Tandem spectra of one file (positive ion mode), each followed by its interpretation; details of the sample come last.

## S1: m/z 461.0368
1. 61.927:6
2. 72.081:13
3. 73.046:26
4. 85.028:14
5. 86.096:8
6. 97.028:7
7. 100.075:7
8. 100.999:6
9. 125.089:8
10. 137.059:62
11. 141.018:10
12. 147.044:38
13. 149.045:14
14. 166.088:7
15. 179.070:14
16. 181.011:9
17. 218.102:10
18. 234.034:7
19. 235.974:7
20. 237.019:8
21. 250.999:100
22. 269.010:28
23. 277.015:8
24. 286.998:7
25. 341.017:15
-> Small ions: 97.028 C5H5O2+, 86.096 C5H12N+, 85.028 C4H5O2+, 72.081 C4H10N+. Observed at 1.7 min.

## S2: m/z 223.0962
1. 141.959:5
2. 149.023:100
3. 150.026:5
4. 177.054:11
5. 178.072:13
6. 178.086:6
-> [M+H]+ of C12H14O4; best candidate, uncertain: Diethyl phthalate, CCOC(=O)c1ccccc1C(=O)OCC. This scan alone may not settle the call. Observed at 1.7 min.
Peaks: 149.023 C8H5O3+ (loss of C4H10O) | 177.054 C10H9O3+ (loss of C2H6O)
Possible structures for C12H14O4 [M+H]+ (probability): Diethyl phthalate, CCOC(=O)c1ccccc1C(=O)OCC, p=0.68 | 3,3-diethoxy-2-benzofuran-1-one, CCOC1(OCC)OC(=O)c2ccccc21, p=0.05 | ethyl 2-hydroxy-3-propanoylbenzoate, CCOC(=O)c1cccc(C(=O)CC)c1O, p=0.04 | something else, p=0.23

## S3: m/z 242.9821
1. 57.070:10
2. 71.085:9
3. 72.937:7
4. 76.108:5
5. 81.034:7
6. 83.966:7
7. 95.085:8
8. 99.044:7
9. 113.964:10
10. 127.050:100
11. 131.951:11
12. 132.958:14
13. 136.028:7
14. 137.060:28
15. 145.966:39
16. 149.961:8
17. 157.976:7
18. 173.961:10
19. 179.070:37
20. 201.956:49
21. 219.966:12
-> Unassigned. Observed at 1.8 min.

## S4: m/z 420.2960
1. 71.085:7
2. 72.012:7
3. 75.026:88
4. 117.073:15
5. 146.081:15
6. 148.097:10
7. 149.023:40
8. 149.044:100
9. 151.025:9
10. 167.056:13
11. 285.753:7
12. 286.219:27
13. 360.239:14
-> Small ions: 149.044 C5H9O5+, 148.097 C6H14NO3+, 146.081 C6H12NO3+, 71.085 C5H11+. Observed at 2.0 min.

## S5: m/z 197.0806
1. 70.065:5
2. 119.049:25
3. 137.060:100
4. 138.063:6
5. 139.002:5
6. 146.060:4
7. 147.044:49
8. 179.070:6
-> Tentatively 4Hydroxy3MEthoxyPhenylPropionic acid, COc1cc(CCC(=O)O)ccc1O or a related isomer (C10H12O4, [M+H]+). Observed at 1.8 min.
Peaks: 119.049 C8H7O+ (loss of C2H6O3) | 137.060 C8H9O2+ (loss of C2H4O2) | 147.044 C9H7O2+ (loss of CH6O2) | 179.070 C10H11O3+ (loss of H2O)
Possible structures for C10H12O4 [M+H]+ (probability): 4Hydroxy3MEthoxyPhenylPropionic acid, COc1cc(CCC(=O)O)ccc1O, p=0.12 | COc1cc(CC(=O)CO)ccc1O, p=0.09 | 1-(4-hydroxy-3-methoxyphenyl)-2-methoxyethanone, COCC(=O)c1ccc(O)c(OC)c1, p=0.08 | something else, p=0.71

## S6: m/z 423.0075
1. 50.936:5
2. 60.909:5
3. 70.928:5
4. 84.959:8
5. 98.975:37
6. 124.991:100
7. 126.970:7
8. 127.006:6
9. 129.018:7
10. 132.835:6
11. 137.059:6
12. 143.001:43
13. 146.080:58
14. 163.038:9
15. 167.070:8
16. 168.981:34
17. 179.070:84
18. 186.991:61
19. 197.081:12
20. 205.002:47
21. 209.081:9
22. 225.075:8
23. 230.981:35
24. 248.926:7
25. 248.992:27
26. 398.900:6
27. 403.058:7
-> Small ions: 167.070 C9H11O3+, 146.080 C6H12NO3+, 129.018 C5H5O4+. Observed at 1.7 min.

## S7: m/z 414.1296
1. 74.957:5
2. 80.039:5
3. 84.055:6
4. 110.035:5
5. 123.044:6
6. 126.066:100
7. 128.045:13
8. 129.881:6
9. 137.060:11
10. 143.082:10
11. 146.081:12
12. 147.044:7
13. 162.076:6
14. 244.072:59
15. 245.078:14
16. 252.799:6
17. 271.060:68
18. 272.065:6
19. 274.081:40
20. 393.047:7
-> Small ions: 146.081 C6H12NO3+, 143.082 C6H11N2O2+, 137.060 C8H9O2+, 126.066 C5H8N3O+, 123.044 C7H7O2+, 84.055 C3H6N3+. Tentative formulas, best first: C20H20N3O7+ (84% of fragment height). Observed at 1.8 min.

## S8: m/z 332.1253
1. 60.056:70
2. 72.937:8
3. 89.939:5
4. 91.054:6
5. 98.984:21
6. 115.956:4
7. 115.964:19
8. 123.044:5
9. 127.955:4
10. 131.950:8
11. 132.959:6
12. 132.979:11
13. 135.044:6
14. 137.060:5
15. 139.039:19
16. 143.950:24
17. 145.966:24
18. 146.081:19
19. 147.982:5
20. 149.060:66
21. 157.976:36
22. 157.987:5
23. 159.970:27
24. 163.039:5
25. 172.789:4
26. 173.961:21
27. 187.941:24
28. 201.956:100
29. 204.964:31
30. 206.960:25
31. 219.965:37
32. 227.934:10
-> Small ions: 146.081 C6H12NO3+, 139.039 C7H7O3+, 91.054 C7H7+. Observed at 1.8 min.

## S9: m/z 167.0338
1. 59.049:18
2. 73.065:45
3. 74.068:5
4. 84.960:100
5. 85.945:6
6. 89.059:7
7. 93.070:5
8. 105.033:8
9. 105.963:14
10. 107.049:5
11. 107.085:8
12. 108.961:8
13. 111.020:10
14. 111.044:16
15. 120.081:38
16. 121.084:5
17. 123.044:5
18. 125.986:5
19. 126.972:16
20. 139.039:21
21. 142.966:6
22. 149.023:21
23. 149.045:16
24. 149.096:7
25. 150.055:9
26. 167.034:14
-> Losses from the precursor: H2O to 149.023, CO to 139.039. Small ions: 139.039 C7H7O3+, 123.044 C7H7O2+, 111.044 C6H7O2+, 89.059 C4H9O2+. Observed at 1.9 min.

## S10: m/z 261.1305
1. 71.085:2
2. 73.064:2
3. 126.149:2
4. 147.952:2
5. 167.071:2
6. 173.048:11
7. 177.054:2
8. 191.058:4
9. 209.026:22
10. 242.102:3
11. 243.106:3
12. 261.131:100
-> Best ion formula, uncertain: C10H22NaO6+. This ion alone may not settle the call. Observed at 2.0 min.

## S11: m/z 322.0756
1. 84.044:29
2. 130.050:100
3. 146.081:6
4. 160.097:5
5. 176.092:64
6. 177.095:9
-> Small ions: 160.097 C7H14NO3+, 146.081 C6H12NO3+, 130.050 C5H8NO3+, 84.044 C4H6NO+. Tentative formulas, best first: C11H16NO10+ (81% of fragment height). Observed at 1.7 min.

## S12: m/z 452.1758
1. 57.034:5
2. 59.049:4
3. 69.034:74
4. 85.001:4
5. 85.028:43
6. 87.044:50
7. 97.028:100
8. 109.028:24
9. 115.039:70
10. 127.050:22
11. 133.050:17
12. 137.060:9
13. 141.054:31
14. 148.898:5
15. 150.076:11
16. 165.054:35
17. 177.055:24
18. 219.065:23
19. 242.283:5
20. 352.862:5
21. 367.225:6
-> Tentatively COc1cc(OC2OC(COC3OCC(O)(CO)C3O)C(O)C(O)C2O)ccc1O or a related isomer (C18H26O12, [M+NH4]+). Observed at 1.9 min.
Peaks: 57.034 C3H5O+ | 59.049 C3H7O+ | 69.034 C4H5O+ | 85.028 C4H5O2+ | 87.044 C4H7O2+ | 97.028 C5H5O2+ | 109.028 C6H5O2+ | 115.039 C5H7O3+ | 133.050 C5H9O4+ | 137.060 C8H9O2+ | 141.054 C7H9O3+ | 150.076 C5H12NO4+ | 165.054 C9H9O3+ | 177.055 C10H9O3+ | 219.065 C12H11O4+
Possible structures for C18H26O12 [M+NH4]+ (probability): COc1cc(OC2OC(COC3OCC(O)(CO)C3O)C(O)C(O)C2O)ccc1O, p=0.32 | COc1cc(OC2OC(CO)C(O)C(O)C2OC2OCC(O)(CO)C2O)ccc1O, p=0.05 | something else, p=0.63

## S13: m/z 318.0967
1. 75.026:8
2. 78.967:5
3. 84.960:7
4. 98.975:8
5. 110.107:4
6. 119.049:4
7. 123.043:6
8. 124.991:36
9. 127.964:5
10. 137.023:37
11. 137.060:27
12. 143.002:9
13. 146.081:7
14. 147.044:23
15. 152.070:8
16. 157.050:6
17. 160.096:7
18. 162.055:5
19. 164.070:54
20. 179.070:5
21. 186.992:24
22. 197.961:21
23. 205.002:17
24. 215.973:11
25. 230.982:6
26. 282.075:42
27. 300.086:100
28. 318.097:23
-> Best ion formula, uncertain: C16H16NO6+. Observed at 1.8 min.
Peaks: 119.049 C8H7O+ | 123.043 C7H7O2+ | 137.023 C7H5O3+ | 137.060 C8H9O2+ | 147.044 C9H7O2+ | 152.070 C8H10NO2+ | 157.050 C7H9O4+ | 162.055 C9H8NO2+ | 164.070 C9H10NO2+ | 179.070 C10H11O3+ | 282.075 C16H12NO4+ (loss of 2 H2O) | 300.086 C16H14NO5+ (loss of H2O) | 318.097 C16H16NO6+ precursor

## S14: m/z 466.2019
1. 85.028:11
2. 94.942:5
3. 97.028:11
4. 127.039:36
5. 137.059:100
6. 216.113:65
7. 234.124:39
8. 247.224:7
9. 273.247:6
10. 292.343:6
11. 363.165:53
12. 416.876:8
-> Small ions: 127.039 C6H7O3+, 97.028 C5H5O2+, 85.028 C4H5O2+. Tentative formulas, best first: C18H32N3O11+ (78% of fragment height). Observed at 1.9 min.

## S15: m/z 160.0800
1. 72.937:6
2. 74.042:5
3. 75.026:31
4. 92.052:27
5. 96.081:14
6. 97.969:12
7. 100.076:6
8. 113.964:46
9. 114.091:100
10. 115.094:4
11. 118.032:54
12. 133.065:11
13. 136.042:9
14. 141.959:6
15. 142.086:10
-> Small ions: 114.091 C6H12NO+, 100.076 C5H10NO+, 96.081 C6H10N+. Observed at 2.0 min.

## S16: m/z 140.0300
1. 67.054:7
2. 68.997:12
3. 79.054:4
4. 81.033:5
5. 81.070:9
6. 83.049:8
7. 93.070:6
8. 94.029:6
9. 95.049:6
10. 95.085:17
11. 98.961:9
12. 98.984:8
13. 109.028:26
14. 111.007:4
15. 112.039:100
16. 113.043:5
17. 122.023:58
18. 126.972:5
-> Small ions: 95.049 C6H7O+, 67.054 C5H7+. Observed at 2.0 min.

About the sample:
The study covers: Bacteria, Fungi
Instrument: Q Exactive Plus
Run details: method: reverse phase LC-MS/MS, Q Exactive Plus; material: wood shavings extract; extract: 50% methanol soak
Title: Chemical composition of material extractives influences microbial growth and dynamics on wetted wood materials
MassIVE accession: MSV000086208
